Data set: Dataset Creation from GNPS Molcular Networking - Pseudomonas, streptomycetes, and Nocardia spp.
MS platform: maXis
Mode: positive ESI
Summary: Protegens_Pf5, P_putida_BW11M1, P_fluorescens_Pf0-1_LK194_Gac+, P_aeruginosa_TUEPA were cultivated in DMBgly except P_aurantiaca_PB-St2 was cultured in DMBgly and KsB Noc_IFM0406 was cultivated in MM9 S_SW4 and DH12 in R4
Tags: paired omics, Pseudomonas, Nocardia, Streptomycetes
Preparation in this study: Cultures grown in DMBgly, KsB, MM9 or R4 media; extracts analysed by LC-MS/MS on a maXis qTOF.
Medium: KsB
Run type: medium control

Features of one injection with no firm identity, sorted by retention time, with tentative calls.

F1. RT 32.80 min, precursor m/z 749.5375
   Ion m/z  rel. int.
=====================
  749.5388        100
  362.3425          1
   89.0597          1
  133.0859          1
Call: Ion formula C38H78NaO12+; adduct and structure open. Another ion of the same compound would help confirm this.
Fragment ions: 89.0597 C4H9O2+ | 133.0859 C6H13O3+ | 749.5388 precursor

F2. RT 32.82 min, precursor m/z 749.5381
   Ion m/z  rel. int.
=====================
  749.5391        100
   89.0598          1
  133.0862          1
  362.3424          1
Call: Tentatively CCCCCCCCCCCCCCCCOCCOCCOCCOCCOCCOCCOCCOCCOCCOCCOCCO or a related isomer (C38H78O12, [M+Na]+). Another ion of the same compound would help confirm this.
Fragment ions: 89.0598 C4H9O2+ | 133.0862 C6H13O3+ | 749.5391 precursor

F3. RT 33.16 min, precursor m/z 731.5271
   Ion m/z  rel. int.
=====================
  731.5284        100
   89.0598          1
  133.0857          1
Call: Tentatively CCCCCCCCC=CCCCCCCCCOCCOCCOCCOCCOCCOCCOCCOCCOCCOCCO or a related isomer (C38H76O11, [M+Na]+). Another ion of the same compound would help confirm this.

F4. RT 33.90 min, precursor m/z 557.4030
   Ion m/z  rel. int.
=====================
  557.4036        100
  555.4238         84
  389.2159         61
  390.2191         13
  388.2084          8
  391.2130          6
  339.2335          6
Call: Ion formula probably C30H62NaO3S2+.

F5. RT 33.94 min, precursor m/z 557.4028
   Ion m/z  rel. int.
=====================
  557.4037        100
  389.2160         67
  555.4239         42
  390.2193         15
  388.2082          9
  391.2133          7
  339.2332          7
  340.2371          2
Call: Ion formula probably C30H62NaO3S2+.
Structure candidates for C30H62O3S2 [M+Na]+, most likely first: 0.13 CCCCCCCCCCCCSCCOCCOCCS(=O)CCCCCCCCCCCC (in silico) | 0.87 other
Fragment ions: 339.2332 C18H36NaO2S+ | 389.2160 C18H38NaO3S2+ | 557.4037 precursor

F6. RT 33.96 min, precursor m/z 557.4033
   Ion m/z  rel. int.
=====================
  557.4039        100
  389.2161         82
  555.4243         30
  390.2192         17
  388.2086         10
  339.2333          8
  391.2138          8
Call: Ion formula probably C30H62NaO3S2+.
Structure candidates for C30H62O3S2 [M+Na]+, most likely first: 0.13 CCCCCCCCCCCCSCCOCCOCCS(=O)CCCCCCCCCCCC (in silico) | 0.87 other
Fragment ions: 339.2333 C18H36NaO2S+ | 389.2161 C18H38NaO3S2+ | 557.4039 precursor

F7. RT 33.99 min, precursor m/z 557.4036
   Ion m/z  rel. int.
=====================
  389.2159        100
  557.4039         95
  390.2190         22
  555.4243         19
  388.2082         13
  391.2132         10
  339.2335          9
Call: Ion formula probably C30H62NaO3S2+.
Structure candidates for C30H62O3S2 [M+Na]+, most likely first: 0.13 CCCCCCCCCCCCSCCOCCOCCS(=O)CCCCCCCCCCCC (in silico) | 0.87 other
Fragment ions: 339.2335 C18H36NaO2S+ | 389.2159 C18H38NaO3S2+ | 557.4039 precursor

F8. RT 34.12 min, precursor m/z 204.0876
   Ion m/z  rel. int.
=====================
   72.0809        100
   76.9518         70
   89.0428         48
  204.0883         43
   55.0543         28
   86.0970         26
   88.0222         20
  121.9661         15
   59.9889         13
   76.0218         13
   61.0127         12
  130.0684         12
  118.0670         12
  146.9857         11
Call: Ion formula probably C9H18NS2+. The call may need more than this one scan.
Fragment ions: 55.0543 C4H7+ | 72.0809 C4H10N+ | 76.0218 C2H6NS+ | 76.9518 CHS2+ | 86.0970 C5H12N+ | 88.0222 C3H6NS+ | 89.0428 C4H9S+ | 130.0684 C6H12NS+ (loss of C3H6S) | 204.0883 precursor

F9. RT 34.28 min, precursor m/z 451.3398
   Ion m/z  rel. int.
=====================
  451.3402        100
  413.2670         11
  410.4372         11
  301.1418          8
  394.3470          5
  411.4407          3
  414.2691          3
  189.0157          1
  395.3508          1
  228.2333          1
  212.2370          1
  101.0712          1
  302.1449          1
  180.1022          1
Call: Low-mass fragments fit 101.0712 C4H9N2O+.

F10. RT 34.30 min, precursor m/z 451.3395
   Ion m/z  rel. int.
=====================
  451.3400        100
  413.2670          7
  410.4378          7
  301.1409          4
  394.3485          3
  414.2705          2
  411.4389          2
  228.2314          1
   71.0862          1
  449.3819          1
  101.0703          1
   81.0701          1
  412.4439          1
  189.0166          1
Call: Low-mass fragments fit 81.0701 C6H9+, 71.0862 C5H11+.

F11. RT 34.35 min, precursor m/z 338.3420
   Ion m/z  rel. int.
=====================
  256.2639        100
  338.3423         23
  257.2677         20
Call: [M+H]+ of C22H43NO; probably N-cyclohexylhexadecanamide, CCCCCCCCCCCCCCCC(=O)NC1CCCCC1 or a near isomer.
Structure candidates for C22H43NO [M+H]+, most likely first: 0.75 N-cyclohexylhexadecanamide, CCCCCCCCCCCCCCCC(=O)NC1CCCCC1 | 0.25 other
Fragment ions: 256.2639 C16H34NO+ (loss of C6H10) | 338.3423 precursor

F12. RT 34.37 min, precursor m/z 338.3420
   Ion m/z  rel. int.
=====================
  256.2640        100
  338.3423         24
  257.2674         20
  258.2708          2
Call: [M+H]+ of C22H43NO; probably N-cyclohexylhexadecanamide, CCCCCCCCCCCCCCCC(=O)NC1CCCCC1 or a near isomer.
Structure candidates for C22H43NO [M+H]+, most likely first: 0.75 N-cyclohexylhexadecanamide, CCCCCCCCCCCCCCCC(=O)NC1CCCCC1 | 0.25 other
Fragment ions: 256.2640 C16H34NO+ (loss of C6H10) | 338.3423 precursor

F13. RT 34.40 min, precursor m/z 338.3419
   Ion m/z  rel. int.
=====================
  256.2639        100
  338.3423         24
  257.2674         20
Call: [M+H]+ of C22H43NO; probably N-cyclohexylhexadecanamide, CCCCCCCCCCCCCCCC(=O)NC1CCCCC1 or a near isomer. Class: Fatty Acyls.
Structure candidates for C22H43NO [M+H]+, most likely first: 0.75 N-cyclohexylhexadecanamide, CCCCCCCCCCCCCCCC(=O)NC1CCCCC1 | 0.25 other
Fragment ions: 256.2639 C16H34NO+ (loss of C6H10) | 338.3423 precursor

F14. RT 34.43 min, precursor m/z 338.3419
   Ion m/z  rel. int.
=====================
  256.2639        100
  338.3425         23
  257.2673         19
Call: [M+H]+ of C22H43NO; probably N-cyclohexylhexadecanamide, CCCCCCCCCCCCCCCC(=O)NC1CCCCC1 or a near isomer.
Structure candidates for C22H43NO [M+H]+, most likely first: 0.75 N-cyclohexylhexadecanamide, CCCCCCCCCCCCCCCC(=O)NC1CCCCC1 | 0.25 other
Fragment ions: 256.2639 C16H34NO+ (loss of C6H10) | 338.3425 precursor

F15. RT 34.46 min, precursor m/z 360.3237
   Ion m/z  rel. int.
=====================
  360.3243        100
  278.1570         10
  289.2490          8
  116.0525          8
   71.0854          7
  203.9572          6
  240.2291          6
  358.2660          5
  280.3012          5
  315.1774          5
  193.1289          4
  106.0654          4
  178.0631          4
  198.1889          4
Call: Ion formula C22H43NNaO+; adduct and structure open. Another ion of the same compound would help confirm this.
